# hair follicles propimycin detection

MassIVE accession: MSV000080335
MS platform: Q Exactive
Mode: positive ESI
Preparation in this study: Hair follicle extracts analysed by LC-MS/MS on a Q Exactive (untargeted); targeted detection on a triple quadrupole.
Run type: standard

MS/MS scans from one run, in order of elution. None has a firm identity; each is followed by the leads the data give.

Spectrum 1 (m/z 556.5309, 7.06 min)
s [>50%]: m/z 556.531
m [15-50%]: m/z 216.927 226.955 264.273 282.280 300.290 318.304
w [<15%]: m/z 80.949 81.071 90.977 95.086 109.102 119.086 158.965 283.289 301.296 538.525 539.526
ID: Probably Cer 34:0;O3, C34H69NO4, as [M+H]+.
Peak assignments: 81.071 C6H9+; 95.086 C7H11+; 109.102 C8H13+; 119.086 C9H11+; 282.280 C18H36NO+; 300.290 C18H38NO2+; 556.531 C34H70NO4+ precursor

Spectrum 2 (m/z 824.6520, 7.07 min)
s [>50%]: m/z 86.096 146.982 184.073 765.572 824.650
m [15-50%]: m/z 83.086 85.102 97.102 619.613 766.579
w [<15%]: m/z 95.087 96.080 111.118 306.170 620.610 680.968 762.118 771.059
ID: A weak lead: PC O-40:4, C48H90NO7P, [M+H]+. Another ion of the same compound would help confirm this.
Peak assignments: 83.086 C6H11+; 85.102 C6H13+; 86.096 C5H12N+; 95.087 C7H11+; 97.102 C7H13+; 111.118 C8H15+; 184.073 C5H15NO4P+; 619.613 C45H79+; 766.579 C44H81NO7P+ (loss of C4H10); 824.650 C48H91NO7P+ precursor

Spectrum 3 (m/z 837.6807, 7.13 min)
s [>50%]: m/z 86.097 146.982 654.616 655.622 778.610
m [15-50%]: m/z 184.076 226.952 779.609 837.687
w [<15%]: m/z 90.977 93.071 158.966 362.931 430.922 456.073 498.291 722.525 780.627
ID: Mass differences fit C3H9N to 778.610. Fragments with one fitting formula: 86.097 C5H12N+. Possible markers: 86.097 (leucine or isoleucine immonium). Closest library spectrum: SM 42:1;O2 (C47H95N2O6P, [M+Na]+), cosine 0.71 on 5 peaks; too weak to name it.

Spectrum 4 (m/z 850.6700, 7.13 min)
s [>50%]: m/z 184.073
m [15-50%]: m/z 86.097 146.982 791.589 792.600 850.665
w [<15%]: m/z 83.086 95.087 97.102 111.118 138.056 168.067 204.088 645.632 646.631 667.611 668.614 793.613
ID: A weak lead: PC O-42:5, C50H92NO7P, [M+H]+.
Peak assignments: 83.086 C6H11+; 86.097 C5H12N+; 95.087 C7H11+; 97.102 C7H13+; 184.073 C5H15NO4P+; 791.589 C47H84O7P+ (loss of C3H9N); 850.665 C50H93NO7P+ precursor

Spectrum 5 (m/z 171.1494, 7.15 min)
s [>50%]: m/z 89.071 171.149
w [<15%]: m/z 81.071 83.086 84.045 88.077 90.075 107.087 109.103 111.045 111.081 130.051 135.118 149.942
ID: C9H19N2O+; most likely C9H18N2O as [M+H]+. No structure assigned.
Possible structures for C9H18N2O [M+H]+ (probability): 3-Cyclohexyl-1,1-dimethylurea, CN(C)C(=O)NC1CCCCC1, p=0.12; 1-Cyclohexyl-3-ethylurea, CCNC(=O)NC1CCCCC1, p=0.05; none of these, p=0.83
Peak assignments: 83.086 C6H11+ (loss of C3H8N2O); 84.045 C4H6NO+ (loss of C5H13N); 88.077 C4H10NO+ (loss of C5H9N); 89.071 C3H9N2O+ (loss of C6H10); 109.103 C8H13+ (loss of CH6N2O); 171.149 C9H19N2O+ precursor

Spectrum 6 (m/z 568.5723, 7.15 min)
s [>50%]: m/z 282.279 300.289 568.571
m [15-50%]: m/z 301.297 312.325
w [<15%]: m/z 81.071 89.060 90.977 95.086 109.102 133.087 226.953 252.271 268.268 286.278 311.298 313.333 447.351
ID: Fragments with one fitting formula: 109.102 C8H13+, 95.086 C7H11+, 89.060 C4H9O2+, 81.071 C6H9+.

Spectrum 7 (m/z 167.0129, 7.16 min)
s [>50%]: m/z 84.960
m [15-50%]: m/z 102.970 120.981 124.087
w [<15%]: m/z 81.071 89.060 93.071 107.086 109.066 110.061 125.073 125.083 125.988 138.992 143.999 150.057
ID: Likely calcium adduct ion: CaC5H7N2O2+.

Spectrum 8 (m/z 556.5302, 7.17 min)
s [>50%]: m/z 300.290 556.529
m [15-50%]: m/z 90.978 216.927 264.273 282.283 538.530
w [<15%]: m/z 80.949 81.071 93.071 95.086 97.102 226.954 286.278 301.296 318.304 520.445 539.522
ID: A weak lead: Cer 34:0;O3, C34H69NO4, [M+H]+.

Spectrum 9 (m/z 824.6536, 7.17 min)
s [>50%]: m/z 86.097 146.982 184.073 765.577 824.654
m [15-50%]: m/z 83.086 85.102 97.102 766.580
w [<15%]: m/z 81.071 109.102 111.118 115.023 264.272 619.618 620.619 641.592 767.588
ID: A weak lead: PC O-40:4, C48H90NO7P, [M+H]+. Another ion of the same compound would help confirm this.
Peak assignments: 81.071 C6H9+; 83.086 C6H11+; 85.102 C6H13+; 86.097 C5H12N+; 97.102 C7H13+; 109.102 C8H13+; 111.118 C8H15+; 184.073 C5H15NO4P+; 619.618 C45H79+; 765.577 C45H82O7P+ (loss of C3H9N); 766.580 C44H81NO7P+ (loss of C4H10); 824.654 C48H91NO7P+ precursor

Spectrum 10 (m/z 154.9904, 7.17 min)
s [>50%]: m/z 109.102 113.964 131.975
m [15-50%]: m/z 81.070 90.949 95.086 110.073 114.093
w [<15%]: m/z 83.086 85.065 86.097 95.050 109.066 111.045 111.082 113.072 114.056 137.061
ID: Likely iron adduct ion: FeC4H7N2O+.

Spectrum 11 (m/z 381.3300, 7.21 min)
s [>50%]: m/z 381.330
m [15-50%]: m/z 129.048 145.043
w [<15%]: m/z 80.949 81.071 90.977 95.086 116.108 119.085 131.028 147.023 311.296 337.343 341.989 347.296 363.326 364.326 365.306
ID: Fragments with one fitting formula: 119.085 C9H11+, 116.108 C6H14NO+, 95.086 C7H11+, 81.071 C6H9+.

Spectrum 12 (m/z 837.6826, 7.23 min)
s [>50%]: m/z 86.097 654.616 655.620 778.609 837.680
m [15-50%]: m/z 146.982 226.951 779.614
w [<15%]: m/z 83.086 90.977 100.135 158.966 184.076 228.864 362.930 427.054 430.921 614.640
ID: Mass differences fit C3H9N to 778.609. Fragments with one fitting formula: 86.097 C5H12N+. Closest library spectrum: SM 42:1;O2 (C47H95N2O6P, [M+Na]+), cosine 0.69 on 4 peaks; too weak to name it.

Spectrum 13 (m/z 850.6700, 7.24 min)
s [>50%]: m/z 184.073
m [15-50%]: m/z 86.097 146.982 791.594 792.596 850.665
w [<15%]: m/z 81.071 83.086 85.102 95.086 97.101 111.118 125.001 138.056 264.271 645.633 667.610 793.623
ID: A weak lead: PC O-42:5, C50H92NO7P, [M+H]+.
Peak assignments: 81.071 C6H9+; 83.086 C6H11+; 85.102 C6H13+; 86.097 C5H12N+; 95.086 C7H11+; 97.101 C7H13+; 111.118 C8H15+; 184.073 C5H15NO4P+; 791.594 C47H84O7P+ (loss of C3H9N); 792.596 C46H83NO7P+ (loss of C4H10); 850.665 C50H93NO7P+ precursor

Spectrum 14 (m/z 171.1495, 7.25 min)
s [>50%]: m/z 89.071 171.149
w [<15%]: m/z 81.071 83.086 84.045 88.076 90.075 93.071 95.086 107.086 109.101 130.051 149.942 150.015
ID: C9H19N2O+; most likely C9H18N2O as [M+H]+. No structure assigned.
Possible structures for C9H18N2O [M+H]+ (probability): 3-Cyclohexyl-1,1-dimethylurea, CN(C)C(=O)NC1CCCCC1, p=0.12; 1-Cyclohexyl-3-ethylurea, CCNC(=O)NC1CCCCC1, p=0.05; none of these, p=0.83
Peak assignments: 81.071 C6H9+ (loss of C3H10N2O); 83.086 C6H11+ (loss of C3H8N2O); 84.045 C4H6NO+ (loss of C5H13N); 89.071 C3H9N2O+ (loss of C6H10); 109.101 C8H13+ (loss of CH6N2O); 171.149 C9H19N2O+ precursor

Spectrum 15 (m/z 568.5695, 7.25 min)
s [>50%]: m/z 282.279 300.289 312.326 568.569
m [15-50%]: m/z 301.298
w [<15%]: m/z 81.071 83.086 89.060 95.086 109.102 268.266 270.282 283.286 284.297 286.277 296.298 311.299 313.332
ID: Probably Cer 36:0;O2, C36H73NO3, as [M+H]+. This scan alone may not settle the call.
Peak assignments: 81.071 C6H9+; 83.086 C6H11+; 95.086 C7H11+; 109.102 C8H13+; 282.279 C18H36NO+; 284.297 C18H38NO+; 286.277 C17H36NO2+; 300.289 C18H38NO2+; 312.326 C20H42NO+; 568.569 C36H74NO3+ precursor

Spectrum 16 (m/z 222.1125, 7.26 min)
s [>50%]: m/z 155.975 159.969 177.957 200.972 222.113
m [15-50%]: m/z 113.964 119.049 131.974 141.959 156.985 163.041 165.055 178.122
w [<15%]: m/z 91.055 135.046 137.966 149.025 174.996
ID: The ion is C12H16NO3+. This scan alone may not settle the call. Much of the strong signal is not assigned to this ion.

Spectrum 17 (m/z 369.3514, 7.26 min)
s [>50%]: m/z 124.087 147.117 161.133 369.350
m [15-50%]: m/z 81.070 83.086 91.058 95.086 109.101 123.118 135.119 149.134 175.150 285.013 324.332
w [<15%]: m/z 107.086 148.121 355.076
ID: Best ion formula, uncertain: C27H45+. This scan alone may not settle the call.
Peak assignments: 81.070 C6H9+; 83.086 C6H11+; 95.086 C7H11+; 107.086 C8H11+; 109.101 C8H13+; 123.118 C9H15+; 147.117 C11H15+; 161.133 C12H17+; 369.350 C27H45+ precursor

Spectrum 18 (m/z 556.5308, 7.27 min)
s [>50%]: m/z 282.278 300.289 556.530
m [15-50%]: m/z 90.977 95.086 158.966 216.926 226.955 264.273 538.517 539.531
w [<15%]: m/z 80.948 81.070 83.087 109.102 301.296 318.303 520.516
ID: A weak lead: Cer 34:0;O3, C34H69NO4, [M+H]+.
Peak assignments: 81.070 C6H9+; 83.087 C6H11+; 95.086 C7H11+; 109.102 C8H13+; 282.278 C18H36NO+; 300.289 C18H38NO2+; 538.517 C34H68NO3+ (loss of H2O); 556.530 C34H70NO4+ precursor

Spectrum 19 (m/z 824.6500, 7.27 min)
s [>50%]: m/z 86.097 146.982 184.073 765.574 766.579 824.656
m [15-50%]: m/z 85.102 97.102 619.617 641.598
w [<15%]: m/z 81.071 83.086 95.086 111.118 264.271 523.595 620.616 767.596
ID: A weak lead: PC O-40:4, C48H90NO7P, [M+H]+. Another ion of the same compound would help confirm this.
Peak assignments: 81.071 C6H9+; 83.086 C6H11+; 85.102 C6H13+; 86.097 C5H12N+; 95.086 C7H11+; 97.102 C7H13+; 111.118 C8H15+; 184.073 C5H15NO4P+; 264.271 C18H34N+; 619.617 C45H79+; 620.616 C44H78N+; 765.574 C45H82O7P+ (loss of C3H9N); 766.579 C44H81NO7P+ (loss of C4H10); 767.596 C45H84O7P+ (loss of C3H7N); 824.656 C48H91NO7P+ precursor

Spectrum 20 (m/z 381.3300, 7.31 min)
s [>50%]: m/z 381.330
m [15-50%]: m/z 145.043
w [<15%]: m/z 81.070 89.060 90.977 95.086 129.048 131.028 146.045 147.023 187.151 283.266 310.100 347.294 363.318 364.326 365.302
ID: Mass differences fit H2O to 363.318. Fragments with one fitting formula: 95.086 C7H11+, 89.060 C4H9O2+, 81.070 C6H9+.

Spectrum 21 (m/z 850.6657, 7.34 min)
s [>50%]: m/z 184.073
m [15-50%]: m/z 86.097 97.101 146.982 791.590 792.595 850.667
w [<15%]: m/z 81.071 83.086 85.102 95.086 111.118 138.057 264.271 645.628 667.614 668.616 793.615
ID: A weak lead: PC O-42:5, C50H92NO7P, [M+H]+.
Peak assignments: 81.071 C6H9+; 83.086 C6H11+; 85.102 C6H13+; 86.097 C5H12N+; 95.086 C7H11+; 97.101 C7H13+; 111.118 C8H15+; 184.073 C5H15NO4P+; 645.628 C40H86O3P+; 791.590 C47H84O7P+ (loss of C3H9N); 792.595 C46H83NO7P+ (loss of C4H10); 793.615 C47H86O7P+ (loss of C3H7N); 850.667 C50H93NO7P+ precursor

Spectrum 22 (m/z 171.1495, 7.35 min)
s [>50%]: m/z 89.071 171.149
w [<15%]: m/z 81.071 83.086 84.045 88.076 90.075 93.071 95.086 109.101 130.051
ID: C9H19N2O+; most likely C9H18N2O as [M+H]+. No structure assigned.
Possible structures for C9H18N2O [M+H]+ (probability): 3-Cyclohexyl-1,1-dimethylurea, CN(C)C(=O)NC1CCCCC1, p=0.12; 1-Cyclohexyl-3-ethylurea, CCNC(=O)NC1CCCCC1, p=0.05; none of these, p=0.83
Peak assignments: 81.071 C6H9+ (loss of C3H10N2O); 83.086 C6H11+ (loss of C3H8N2O); 84.045 C4H6NO+ (loss of C5H13N); 89.071 C3H9N2O+ (loss of C6H10); 109.101 C8H13+ (loss of CH6N2O); 171.149 C9H19N2O+ precursor

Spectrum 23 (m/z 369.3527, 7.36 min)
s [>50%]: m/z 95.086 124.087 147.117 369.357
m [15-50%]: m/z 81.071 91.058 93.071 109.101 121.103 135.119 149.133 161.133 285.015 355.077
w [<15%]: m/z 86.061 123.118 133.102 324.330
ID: The ion is C27H45+. Likely class: Steroids and steroid derivatives.
Peak assignments: 81.071 C6H9+; 93.071 C7H9+; 95.086 C7H11+; 109.101 C8H13+; 123.118 C9H15+; 133.102 C10H13+; 147.117 C11H15+; 149.133 C11H17+; 161.133 C12H17+

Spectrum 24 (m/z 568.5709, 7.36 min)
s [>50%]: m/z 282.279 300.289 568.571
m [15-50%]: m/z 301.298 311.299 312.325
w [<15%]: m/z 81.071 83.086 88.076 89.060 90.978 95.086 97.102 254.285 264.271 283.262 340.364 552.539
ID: Probably Cer 36:0;O2, C36H73NO3, as [M+H]+.
Peak assignments: 81.071 C6H9+; 83.086 C6H11+; 88.076 C4H10NO+; 95.086 C7H11+; 97.102 C7H13+; 254.285 C17H36N+; 264.271 C18H34N+; 282.279 C18H36NO+; 283.262 C18H35O2+; 300.289 C18H38NO2+; 312.325 C20H42NO+; 552.539 C35H70NO3+ (loss of CH4); 568.571 C36H74NO3+ precursor

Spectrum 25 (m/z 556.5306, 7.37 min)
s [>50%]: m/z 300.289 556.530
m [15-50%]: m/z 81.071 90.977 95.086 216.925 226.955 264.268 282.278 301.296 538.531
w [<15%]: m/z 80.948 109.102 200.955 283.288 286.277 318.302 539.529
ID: A weak lead: Cer 34:0;O3, C34H69NO4, [M+H]+.
Peak assignments: 81.071 C6H9+; 95.086 C7H11+; 109.102 C8H13+; 264.268 C18H34N+; 282.278 C18H36NO+; 300.289 C18H38NO2+; 318.302 C18H40NO3+; 556.530 C34H70NO4+ precursor
